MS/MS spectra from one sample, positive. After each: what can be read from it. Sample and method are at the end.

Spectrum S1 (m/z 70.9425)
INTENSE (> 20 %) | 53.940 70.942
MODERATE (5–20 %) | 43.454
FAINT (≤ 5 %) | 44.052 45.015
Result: Reads as inorganic or metal-containing ion. This scan alone may not settle the call.

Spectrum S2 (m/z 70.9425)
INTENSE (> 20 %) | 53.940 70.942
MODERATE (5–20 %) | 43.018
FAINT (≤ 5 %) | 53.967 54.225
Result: Reads as inorganic or metal-containing ion.

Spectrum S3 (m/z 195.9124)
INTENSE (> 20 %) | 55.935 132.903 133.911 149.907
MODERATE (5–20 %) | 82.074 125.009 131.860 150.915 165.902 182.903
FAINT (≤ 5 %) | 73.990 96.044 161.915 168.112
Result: Reads as inorganic or metal-containing ion.

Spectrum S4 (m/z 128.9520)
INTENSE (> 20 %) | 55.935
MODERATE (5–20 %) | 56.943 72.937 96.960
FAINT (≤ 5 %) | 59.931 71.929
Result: Reads as inorganic or metal-containing ion.

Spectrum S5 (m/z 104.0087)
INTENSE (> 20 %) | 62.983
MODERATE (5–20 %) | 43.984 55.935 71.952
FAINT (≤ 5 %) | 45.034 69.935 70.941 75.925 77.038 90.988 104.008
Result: Reads as inorganic or metal-containing ion.

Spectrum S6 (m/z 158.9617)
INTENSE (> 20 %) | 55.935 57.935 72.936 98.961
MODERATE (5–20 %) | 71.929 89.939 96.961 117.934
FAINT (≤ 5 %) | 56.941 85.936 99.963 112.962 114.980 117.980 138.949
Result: Reads as inorganic or metal-containing ion.

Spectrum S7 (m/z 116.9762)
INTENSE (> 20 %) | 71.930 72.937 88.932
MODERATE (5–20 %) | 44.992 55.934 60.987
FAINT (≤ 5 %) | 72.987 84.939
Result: Reads as inorganic or metal-containing ion.

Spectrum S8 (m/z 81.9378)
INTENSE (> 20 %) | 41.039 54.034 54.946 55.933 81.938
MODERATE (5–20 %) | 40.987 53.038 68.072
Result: Unknown.

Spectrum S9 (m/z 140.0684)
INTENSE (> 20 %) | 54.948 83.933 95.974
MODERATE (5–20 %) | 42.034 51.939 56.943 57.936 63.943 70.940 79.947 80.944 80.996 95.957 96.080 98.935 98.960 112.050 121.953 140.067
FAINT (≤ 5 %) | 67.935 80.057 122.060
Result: Small ions: 112.050 C4H6N3O+, 42.034 C2H4N+.

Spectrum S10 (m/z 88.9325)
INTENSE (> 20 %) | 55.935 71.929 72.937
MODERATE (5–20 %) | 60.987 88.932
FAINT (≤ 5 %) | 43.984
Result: Reads as inorganic or metal-containing ion.

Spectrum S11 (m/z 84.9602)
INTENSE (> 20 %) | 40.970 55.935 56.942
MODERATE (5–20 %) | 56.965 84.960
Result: Reads as inorganic or metal-containing ion.

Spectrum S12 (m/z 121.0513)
INTENSE (> 20 %) | 67.029 [C3H3N2+ loss of C2H2N2] 94.040 [C4H4N3+ loss of HCN] 121.051 [C5H5N4+ precursor]
MODERATE (5–20 %) | 60.986 79.942
FAINT (≤ 5 %) | 52.018 53.940 77.038 92.899
Result: Likely Purine, c1ncc2nc[nH]c2n1 (C5H4N4, [M+H]+). Likely class: Diazines.
Chance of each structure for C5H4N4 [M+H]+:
Purine, c1ncc2nc[nH]c2n1 (0.80)
4-aminopyrimidine-5-carbonitrile, N#Cc1cncnc1N (0.04)
1H-pyrrolo[2,3-d]imidazol-5-imine, N=C1C=c2[nH]cnc2=N1 (0.03)
not listed (0.13)

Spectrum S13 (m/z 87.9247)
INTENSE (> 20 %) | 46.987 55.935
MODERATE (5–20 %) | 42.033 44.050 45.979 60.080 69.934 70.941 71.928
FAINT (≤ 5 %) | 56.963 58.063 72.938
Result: Reads as inorganic or metal-containing ion.

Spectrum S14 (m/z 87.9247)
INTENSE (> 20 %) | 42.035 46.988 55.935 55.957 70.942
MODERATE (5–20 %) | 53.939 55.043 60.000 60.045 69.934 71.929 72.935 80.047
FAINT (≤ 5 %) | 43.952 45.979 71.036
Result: Reads as inorganic or metal-containing ion.

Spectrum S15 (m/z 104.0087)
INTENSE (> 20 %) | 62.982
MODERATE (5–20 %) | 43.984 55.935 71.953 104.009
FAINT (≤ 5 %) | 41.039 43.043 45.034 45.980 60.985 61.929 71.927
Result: Reads as inorganic or metal-containing ion.

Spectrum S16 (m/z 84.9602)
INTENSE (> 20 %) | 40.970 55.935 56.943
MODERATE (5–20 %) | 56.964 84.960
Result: Reads as inorganic or metal-containing ion.

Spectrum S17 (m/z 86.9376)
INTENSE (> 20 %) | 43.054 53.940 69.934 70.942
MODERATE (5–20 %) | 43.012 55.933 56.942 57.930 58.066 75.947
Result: Not annotated.

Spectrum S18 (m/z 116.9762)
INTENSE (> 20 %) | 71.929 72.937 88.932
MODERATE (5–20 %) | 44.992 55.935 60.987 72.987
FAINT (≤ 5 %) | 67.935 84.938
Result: Reads as inorganic or metal-containing ion.

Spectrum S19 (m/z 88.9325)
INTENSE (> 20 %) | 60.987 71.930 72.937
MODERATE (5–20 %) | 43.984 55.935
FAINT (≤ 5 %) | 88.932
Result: Reads as inorganic or metal-containing ion.

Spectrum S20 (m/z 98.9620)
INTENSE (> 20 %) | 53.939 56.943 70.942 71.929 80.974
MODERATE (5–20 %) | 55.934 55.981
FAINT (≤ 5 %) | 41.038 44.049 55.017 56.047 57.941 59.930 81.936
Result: Reads as inorganic or metal-containing ion.

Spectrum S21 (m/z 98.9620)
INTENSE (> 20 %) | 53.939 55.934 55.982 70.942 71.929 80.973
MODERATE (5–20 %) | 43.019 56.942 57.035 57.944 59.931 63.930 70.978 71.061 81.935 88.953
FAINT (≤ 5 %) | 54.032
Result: Reads as inorganic or metal-containing ion.

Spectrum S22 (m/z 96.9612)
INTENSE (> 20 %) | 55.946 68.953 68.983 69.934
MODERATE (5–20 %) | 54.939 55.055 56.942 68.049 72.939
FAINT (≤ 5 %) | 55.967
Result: Reads as inorganic or metal-containing ion.

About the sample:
Source: Homo sapiens
Mass spectrometer: 6545 Q-TOF LC/MS
Sample: dose: 10 uL injection
Title: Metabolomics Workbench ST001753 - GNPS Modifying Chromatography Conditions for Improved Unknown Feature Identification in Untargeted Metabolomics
